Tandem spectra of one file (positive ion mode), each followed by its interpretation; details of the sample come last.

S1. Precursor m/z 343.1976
strong (>30%): 86.098 110.072 [C5H8N3+] 129.103 [C6H13N2O+] 141.102 [C7H13N2O+] 155.118 [C8H15N2O+] 183.113 [C9H15N2O2+] 200.139 [C9H18N3O2+]
medium (5-30%): 102.056 [C4H8NO2+] 116.070 [C5H10NO2+] 201.124 [C9H17N2O3+]
Annotation: C15H27N4O5+; most likely C15H26N4O5 as [M+H]+. No structure assigned. Class: Carboxylic acids and derivatives. (p = 0.94). Retention time: 199 s.
Chance of each structure for C15H26N4O5 [M+H]+: Asn-Ile-Pro, CCC(C)C(NC(=O)C(N)CC(N)=O)C(=O)N1CCCC1C(=O)O, p=0.15; Asn-Leu-Pro, CC(C)CC(NC(=O)C(N)CC(N)=O)C(=O)N1CCCC1C(=O)O, p=0.03; something else, p=0.82

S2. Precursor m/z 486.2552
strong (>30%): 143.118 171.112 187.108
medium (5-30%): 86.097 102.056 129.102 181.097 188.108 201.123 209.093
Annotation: Fragments with one fitting formula: 143.118 C7H15N2O+. Retention time: 200 s.

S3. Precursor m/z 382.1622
strong (>30%): 110.071 [C5H8N3+] 120.081 [C8H10N+] 126.055 [C6H8NO2+] 129.102 154.050 [C7H8NO3+] 166.086 [C9H12NO2+] 171.077 [C7H11N2O3+] 189.088 [C7H13N2O4+]
medium (5-30%): 86.097 [C5H12N+] 144.066 [C6H10NO3+]
Annotation: [M+H]+ of C17H23N3O7; a weak lead is Thr-Asp-Phe, CC(O)C(N)C(=O)NC(CC(=O)O)C(=O)NC(Cc1ccccc1)C(=O)O or something close to it. (p = 0.63). Retention time: 201 s.
Chance of each structure for C17H23N3O7 [M+H]+: Thr-Asp-Phe, CC(O)C(N)C(=O)NC(CC(=O)O)C(=O)NC(Cc1ccccc1)C(=O)O, p=0.63; something else, p=0.37

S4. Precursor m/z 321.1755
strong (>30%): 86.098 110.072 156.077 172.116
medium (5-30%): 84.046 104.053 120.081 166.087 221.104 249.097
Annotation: Fragments with one fitting formula: 156.077 C6H10N3O2+, 120.081 C8H10N+, 110.072 C5H8N3+. Possible markers: 120.081 (phenylalanine immonium), 110.072 (histidine immonium). Retention time: 202 s.

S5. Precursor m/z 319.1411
strong (>30%): 130.065 [C9H8N+] 146.060 [C9H8NO+] 188.071 [C11H10NO2+]
medium (5-30%): 86.097 [C5H12N+] 120.081 [C8H10N+] 129.102 [C6H13N2O+] 159.092 [C10H11N2+] 169.076 [C11H9N2+] 239.082 [C14H11N2O2+] 243.078 [C13H11N2O3+]
Annotation: Likely Asn-Trp, NC(=O)CC(N)C(=O)NC(Cc1c[nH]c2ccccc12)C(=O)O or a close isomer (C15H18N4O4, [M+H]+). Class: Carboxylic acids and derivatives. (p = 0.73). Retention time: 204 s.
Chance of each structure for C15H18N4O4 [M+H]+: Asn-Trp, NC(=O)CC(N)C(=O)NC(Cc1c[nH]c2ccccc12)C(=O)O, p=0.73; something else, p=0.27

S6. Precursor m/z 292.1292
strong (>30%): 112.087 [C5H10N3+] 136.076 [C8H10NO+] 146.060 [C9H8NO+] 157.108 165.054 [C7H7N3O2+•] 183.149 188.070 [C11H10NO2+] 225.171 242.197
medium (5-30%): 119.049 [C8H7O+]
Annotation: C14H18N3O4+; most likely C14H17N3O4 as [M+H]+. No structure assigned. Class: Carboxylic acids and derivatives. (p = 0.80). Retention time: 206 s.

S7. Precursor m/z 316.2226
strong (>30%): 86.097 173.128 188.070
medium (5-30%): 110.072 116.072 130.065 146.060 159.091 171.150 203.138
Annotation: Fragments with one fitting formula: 171.150 C9H19N2O+. Retention time: 207 s.

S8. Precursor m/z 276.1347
strong (>30%): 146.060 [C9H8NO+] 188.070 [C11H10NO2+]
medium (5-30%): 118.066 [C8H8N+] 132.082 144.082 [C10H10N+] 147.064 159.092 [C10H11N2+] 170.062 189.074
weak (<5%): 110.073
Annotation: Likely Alanyl-tryptophan, CC(N)C(=O)NC(Cc1c[nH]c2ccccc12)C(=O)O or a close isomer (C14H17N3O3, [M+H]+). Class: Carboxylic acids and derivatives. (p = 0.71). Retention time: 209 s.
Chance of each structure for C14H17N3O3 [M+H]+: Alanyl-tryptophan, CC(N)C(=O)NC(Cc1c[nH]c2ccccc12)C(=O)O, p=0.71; something else, p=0.29

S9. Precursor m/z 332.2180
strong (>30%): 146.060 [C9H8NO+] 173.129 [C8H17N2O2+] 187.144 [C9H19N2O2+] 188.071
medium (5-30%): 86.098 [C5H12N+] 120.081 [C8H10N+] 121.085 128.107 [C7H14NO+] 130.065 [C9H8N+] 159.092 [C10H11N2+]
Annotation: C15H30N3O5+; most likely C15H29N3O5 as [M+H]+. No structure assigned. Class: Carboxylic acids and derivatives. This scan alone may not settle the call. (p = 0.92). Retention time: 214 s.

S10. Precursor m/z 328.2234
strong (>30%): 120.081 [C8H10N+]
medium (5-30%): 86.098 [C5H12N+] 103.055 [C8H7+] 116.071 [C5H10NO2+] 121.084 136.076 [C8H10NO+] 165.056 [C9H9O3+] 185.165 [C10H21N2O+] 186.123 247.117
Annotation: [M+H]+ of C16H29N3O4; a weak lead is Leu-Val-Pro, CC(C)CC(N)C(=O)NC(C(=O)N1CCCC1C(=O)O)C(C)C or something close to it. Class: Carboxylic acids and derivatives. (p = 0.52). Retention time: 214 s.
Chance of each structure for C16H29N3O4 [M+H]+: Val-Ile-Pro, CCC(C)C(NC(=O)C(N)C(C)C)C(=O)N1CCCC1C(=O)O, p=0.15; Val-Leu-Pro, CC(C)CC(NC(=O)C(N)C(C)C)C(=O)N1CCCC1C(=O)O, p=0.14; Leu-Val-Pro, CC(C)CC(N)C(=O)NC(C(=O)N1CCCC1C(=O)O)C(C)C, p=0.08; Ile-Val-Pro, CCC(C)C(N)C(=O)NC(C(=O)N1CCCC1C(=O)O)C(C)C, p=0.05; something else, p=0.58

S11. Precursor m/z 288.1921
strong (>30%): 86.098 [C5H12N+] 129.102 [C6H13N2O+] 143.119
medium (5-30%): 110.070 116.072 118.087 [C5H12NO2+] 120.079 130.104 132.102 [C6H14NO2+] 136.077 [C8H10NO+]
Annotation: Best ion formula, uncertain: C13H26N3O4+. The call may need more than this one scan. (p = 0.59). Retention time: 215 s.

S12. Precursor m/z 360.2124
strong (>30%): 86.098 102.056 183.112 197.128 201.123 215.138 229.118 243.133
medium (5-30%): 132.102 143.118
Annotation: Best ion formula, uncertain: C16H30N3O6+. This scan alone may not settle the call. Retention time: 220 s.

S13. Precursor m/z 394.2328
strong (>30%): 86.097 [C5H12N+] 120.081 [C8H10N+] 136.076 [C8H10NO+] 185.165 [C10H21N2O+]
medium (5-30%): 116.070 [C5H10NO2+] 129.103 [C6H13N2O+] 150.059 165.056 [C9H9O3+] 215.141 279.135 [C14H19N2O4+]
Annotation: [M+H]+ of C20H31N3O5; a weak lead is Leu-Val-Tyr, CC(C)CC(N)C(=O)NC(C(=O)NC(Cc1ccc(O)cc1)C(=O)O)C(C)C or something close to it. Class: Polypeptides. (p = 0.51). Retention time: 220 s.

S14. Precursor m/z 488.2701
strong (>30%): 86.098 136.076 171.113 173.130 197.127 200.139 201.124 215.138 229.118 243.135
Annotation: Fragments with one fitting formula: 136.076 C8H10NO+. Possible markers: 136.076 (tyrosine immonium). Retention time: 221 s.

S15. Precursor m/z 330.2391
strong (>30%): 136.076 [C8H10NO+]
medium (5-30%): 86.098 91.055 [C7H7+] 119.049 [C8H7O+] 120.081 [C8H10N+] 137.079 185.164 215.141 229.158
weak (<5%): 129.104
Annotation: [M+H]+ of C16H31N3O4; a weak lead is Ile-Val-Val, CCC(C)C(N)C(=O)NC(C(=O)NC(C(=O)O)C(C)C)C(C)C or something close to it. This scan alone may not settle the call. (p = 0.51). Retention time: 222 s.
Chance of each structure for C16H31N3O4 [M+H]+: Ile-Val-Val, CCC(C)C(N)C(=O)NC(C(=O)NC(C(=O)O)C(C)C)C(C)C, p=0.16; Leu-Val-Val, CC(C)CC(N)C(=O)NC(C(=O)NC(C(=O)O)C(C)C)C(C)C, p=0.08; Val-Leu-Val, CC(C)CC(NC(=O)C(N)C(C)C)C(=O)NC(C(=O)O)C(C)C, p=0.03; something else, p=0.73

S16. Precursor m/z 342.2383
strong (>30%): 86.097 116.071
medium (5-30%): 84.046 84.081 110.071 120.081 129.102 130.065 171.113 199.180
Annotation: Fragments with one fitting formula: 171.113 C8H15N2O2+, 129.102 C6H13N2O+, 120.081 C8H10N+, 116.071 C5H10NO2+, 110.071 C5H8N3+, 84.081 C5H10N+. Possible markers: 120.081 (phenylalanine immonium), 110.071 (histidine immonium). Retention time: 222 s.

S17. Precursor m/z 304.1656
strong (>30%): 146.060 [C9H8NO+] 188.070 [C11H10NO2+]
medium (5-30%): 130.065 [C9H8N+] 132.081 [C9H10N+] 144.080 [C10H10N+] 159.091 [C10H11N2+] 170.060 [C11H8NO+] 189.072 205.096
weak (<5%): 118.064
Annotation: [M+H]+ of C16H21N3O3; a weak lead is Val-trp, CC(C)C(N)C(=O)NC(Cc1c[nH]c2ccccc12)C(=O)O or something close to it. Class: Carboxylic acids and derivatives. (p = 0.63). Retention time: 225 s.
Chance of each structure for C16H21N3O3 [M+H]+: Val-trp, CC(C)C(N)C(=O)NC(Cc1c[nH]c2ccccc12)C(=O)O, p=0.63; 2-(2-aminopentanoylamino)-3-(1H-indol-3-yl)propanoic acid, CCCC(N)C(=O)NC(Cc1c[nH]c2ccccc12)C(=O)O, p=0.07; tryptophylvaline, CC(C)C(NC(=O)C(N)Cc1c[nH]c2ccccc12)C(=O)O, p=0.04; something else, p=0.26

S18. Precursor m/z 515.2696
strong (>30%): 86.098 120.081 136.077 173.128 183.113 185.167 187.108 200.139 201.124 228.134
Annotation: Fragments with one fitting formula: 120.081 C8H10N+. Possible markers: 120.081 (phenylalanine immonium). Retention time: 225 s.

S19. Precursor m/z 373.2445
strong (>30%): 86.097 [C5H12N+] 129.066 [C5H9N2O2+] 196.144 [C10H18N3O+] 197.128 [C10H17N2O2+] 214.155 [C10H20N3O2+]
medium (5-30%): 84.046 [C4H6NO+] 132.102 [C6H14NO2+] 152.107 [C9H14NO+] 169.133 215.140 [C10H19N2O3+]
Annotation: [M+H]+ of C17H32N4O5; a weak lead is Gln-Leu-Ile, CCC(C)C(NC(=O)C(CC(C)C)NC(=O)C(N)CCC(N)=O)C(=O)O or something close to it. (p = 0.52). Retention time: 226 s.
Chance of each structure for C17H32N4O5 [M+H]+: Gln-Ile-Leu, CCC(C)C(NC(=O)C(N)CCC(N)=O)C(=O)NC(CC(C)C)C(=O)O, p=0.13; Gln-Leu-Leu, CC(C)CC(NC(=O)C(CC(C)C)NC(=O)C(N)CCC(N)=O)C(=O)O, p=0.12; Gln-Leu-Ile, CCC(C)C(NC(=O)C(CC(C)C)NC(=O)C(N)CCC(N)=O)C(=O)O, p=0.08; Gln-Ile-Ile, CCC(C)C(NC(=O)C(NC(=O)C(N)CCC(N)=O)C(C)CC)C(=O)O, p=0.06; something else, p=0.61

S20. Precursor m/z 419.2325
strong (>30%): 86.098 [C5H12N+] 120.080 [C8H10N+] 127.087 [C6H11N2O+] 129.103 [C6H13N2O+] 143.118 [C7H15N2O+] 159.090 175.089 187.144 [C9H19N2O2+] 188.070 [C9H8N4O+•] 203.085
Annotation: C18H35N4O5S+; most likely C18H34N4O5S as [M+H]+. No structure assigned. This scan alone may not settle the call. (p = 0.77). Retention time: 229 s.
Chance of each structure for C18H34N4O5S [M+H]+: CSCCC(NC(=O)C(C)N)C(=O)NC(C(=O)NC(C(=O)O)C(C)C)C(C)C (in silico), p=0.11; something else, p=0.89

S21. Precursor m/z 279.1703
strong (>30%): 86.097 [C5H12N+] 120.081 [C8H10N+]
medium (5-30%): 87.101 121.084 166.086 [C9H12NO2+]
Annotation: [M+H]+ of C15H22N2O3; a weak lead is H-Leu-Phe-OH, CC(C)CC(N)C(=O)NC(Cc1ccccc1)C(=O)O or something close to it. Class: Carboxylic acids and derivatives. (p = 0.53). Retention time: 230 s.
Chance of each structure for C15H22N2O3 [M+H]+: H-Leu-Phe-OH, CC(C)CC(N)C(=O)NC(Cc1ccccc1)C(=O)O, p=0.53; H-Ile-Phe, CCC(C)C(N)C(=O)NC(Cc1ccccc1)C(=O)O, p=0.06; something else, p=0.41

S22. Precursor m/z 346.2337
strong (>30%): 187.144 [C9H19N2O2+]
medium (5-30%): 86.098 101.071 [C4H9N2O+] 120.081 [C8H10N+] 142.123 [C8H16NO+] 143.118 [C7H15N2O+] 188.149
weak (<5%): 126.129 [C8H16N+]
Annotation: [M+H]+ of C16H31N3O5; a weak lead is Thr-Leu-Ile, CCC(C)C(NC(=O)C(CC(C)C)NC(=O)C(N)C(C)O)C(=O)O or something close to it. Class: Polypeptides. (p = 0.51). Retention time: 230 s.
Chance of each structure for C16H31N3O5 [M+H]+: Thr-Ile-Leu, CCC(C)C(NC(=O)C(N)C(C)O)C(=O)NC(CC(C)C)C(=O)O, p=0.10; Thr-Ile-Ile, CCC(C)C(NC(=O)C(NC(=O)C(N)C(C)O)C(C)CC)C(=O)O, p=0.08; Thr-Leu-Ile, CCC(C)C(NC(=O)C(CC(C)C)NC(=O)C(N)C(C)O)C(=O)O, p=0.05; Thr-Leu-Leu, CC(C)CC(NC(=O)C(CC(C)C)NC(=O)C(N)C(C)O)C(=O)O, p=0.04; something else, p=0.73

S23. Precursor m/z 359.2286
strong (>30%): 86.098 141.103 [C7H13N2O+] 155.118 [C8H15N2O+] 166.086 [C9H12NO2+] 183.114 [C9H15N2O2+] 200.139 [C9H18N3O2+] 201.123 [C9H17N2O3+]
medium (5-30%): 132.102 [C6H14NO2+] 138.092 [C8H12NO+] 156.101
Annotation: The ion is C16H31N4O5+. Class: Polypeptides. (p = 1.00). Retention time: 230 s.

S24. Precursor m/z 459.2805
strong (>30%): 86.097 [C5H12N+] 120.081 [C8H10N+] 129.103 [C6H13N2O+] 132.102 [C6H14NO2+] 143.117 [C7H15N2O+] 187.144 [C9H19N2O2+] 197.129 [C10H17N2O2+] 201.123 215.139 [C10H19N2O3+] 243.135 [C11H19N2O4+]
Annotation: Best ion formula, uncertain: C21H39N4O7+. This scan alone may not settle the call. (p = 0.70). Retention time: 235 s.

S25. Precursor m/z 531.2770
strong (>30%): 86.098 144.077 [C5H10N3O2+] 172.072 [C6H10N3O3+] 201.123 285.155 [C11H25O8+]
medium (5-30%): 143.117 173.128 226.119 [C10H16N3O3+] 229.119 [C10H17N2O4+] 247.127
Annotation: Best ion formula, uncertain: C22H39N6O9+. The call may need more than this one scan. (p = 0.67). Retention time: 237 s.

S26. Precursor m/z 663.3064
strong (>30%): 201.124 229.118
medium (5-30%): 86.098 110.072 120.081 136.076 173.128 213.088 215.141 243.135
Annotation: Fragments with one fitting formula: 120.081 C8H10N+. Retention time: 237 s.

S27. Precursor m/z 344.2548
strong (>30%): 86.097 [C5H12N+] 185.165 [C10H21N2O+]
medium (5-30%): 87.101 120.081 [C8H10N+] 186.169 199.180 [C11H23N2O+] 229.155 [C11H21N2O3+] 245.185
weak (<5%): 188.071 [C11H10NO2+] 213.162
Annotation: [M+H]+ of C17H33N3O4; a weak lead is Val-Leu-Ile, CCC(C)C(NC(=O)C(CC(C)C)NC(=O)C(N)C(C)C)C(=O)O or something close to it. Class: Polypeptides. (p = 0.51). Retention time: 238 s.

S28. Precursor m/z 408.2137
strong (>30%): 86.097 [C5H12N+] 120.081 [C8H10N+] 166.086 [C9H12NO2+] 197.128 [C10H17N2O2+] 215.139 [C10H19N2O3+]
medium (5-30%): 84.046 [C4H6NO+] 102.056 [C4H8NO2+] 129.066 [C5H9N2O2+] 170.118 [C9H16NO2+] 216.144
Annotation: [M+H]+ of C20H29N3O6; a weak lead is Glu-Leu-Phe, CC(C)CC(NC(=O)C(N)CCC(=O)O)C(=O)NC(Cc1ccccc1)C(=O)O or something close to it. Class: Polypeptides. (p = 0.56). Retention time: 238 s.
Chance of each structure for C20H29N3O6 [M+H]+: Glu-Leu-Phe, CC(C)CC(NC(=O)C(N)CCC(=O)O)C(=O)NC(Cc1ccccc1)C(=O)O, p=0.56; Glu-Ile-Phe, CCC(C)C(NC(=O)C(N)CCC(=O)O)C(=O)NC(Cc1ccccc1)C(=O)O, p=0.09; something else, p=0.35

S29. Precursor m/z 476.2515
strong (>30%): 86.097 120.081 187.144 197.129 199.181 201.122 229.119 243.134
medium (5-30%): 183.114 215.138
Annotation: Fragments with one fitting formula: 120.081 C8H10N+, 86.097 C5H12N+. Possible markers: 120.081 (phenylalanine immonium), 86.097 (leucine or isoleucine immonium). Retention time: 239 s.

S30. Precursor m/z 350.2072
strong (>30%): 86.097 [C5H12N+] 120.081 [C8H10N+] 157.134 [C8H17N2O+]
medium (5-30%): 103.056 110.072 [C5H8N3+] 136.062 136.077 158.138 166.087 [C9H12NO2+]
weak (<5%): 131.047
Annotation: [M+H]+ of C18H27N3O4; a weak lead is Ile-Ala-Phe, CCC(C)C(N)C(=O)NC(C)C(=O)NC(Cc1ccccc1)C(=O)O or something close to it. Class: Polypeptides. (p = 0.69). Retention time: 242 s.
Chance of each structure for C18H27N3O4 [M+H]+: Ile-Ala-Phe, CCC(C)C(N)C(=O)NC(C)C(=O)NC(Cc1ccccc1)C(=O)O, p=0.69; Leu-Ala-Phe, CC(C)CC(N)C(=O)NC(C)C(=O)NC(Cc1ccccc1)C(=O)O, p=0.06; something else, p=0.25

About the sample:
Organism: Kyphosus hawaiiensis
MS platform: maXis
Preparation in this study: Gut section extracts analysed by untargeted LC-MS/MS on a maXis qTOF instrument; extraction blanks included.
Setting: farmed
Material: hindgut
Treatment: Sargassum diet
Study: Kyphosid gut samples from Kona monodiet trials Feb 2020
Keywords: fish, seaweed, digestion, metabolomics
